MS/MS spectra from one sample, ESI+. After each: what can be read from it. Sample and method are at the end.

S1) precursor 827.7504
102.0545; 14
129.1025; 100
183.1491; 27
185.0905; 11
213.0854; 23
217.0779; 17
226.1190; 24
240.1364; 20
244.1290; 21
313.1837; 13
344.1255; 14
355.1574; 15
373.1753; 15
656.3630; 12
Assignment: Low-mass fragments fit 129.1025 C6H13N2O+, 102.0545 C4H8NO2+. RT 3.9 min.

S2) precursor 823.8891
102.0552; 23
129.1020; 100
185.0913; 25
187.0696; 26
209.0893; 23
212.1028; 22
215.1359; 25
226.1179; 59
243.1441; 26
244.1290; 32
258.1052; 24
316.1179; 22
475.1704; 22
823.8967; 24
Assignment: Low-mass fragments fit 102.0552 C4H8NO2+. RT 3.8 min.

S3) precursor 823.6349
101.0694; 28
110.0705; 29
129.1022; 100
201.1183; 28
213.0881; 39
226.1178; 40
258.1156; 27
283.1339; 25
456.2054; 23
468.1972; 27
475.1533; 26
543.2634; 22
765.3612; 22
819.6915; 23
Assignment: Low-mass fragments fit 110.0705 C5H8N3+. Possible markers: 110.0705 (histidine immonium). RT 3.8 min.

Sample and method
Species: Mus musculus
Acquired on: maXis
Preparation in this study: Aqueous and organic extraction fractions; LC-MS on a Bruker maXis QTOF.
Run details: extract: aqueous
Title: Mouse dataset
Tags: Mouse
MassIVE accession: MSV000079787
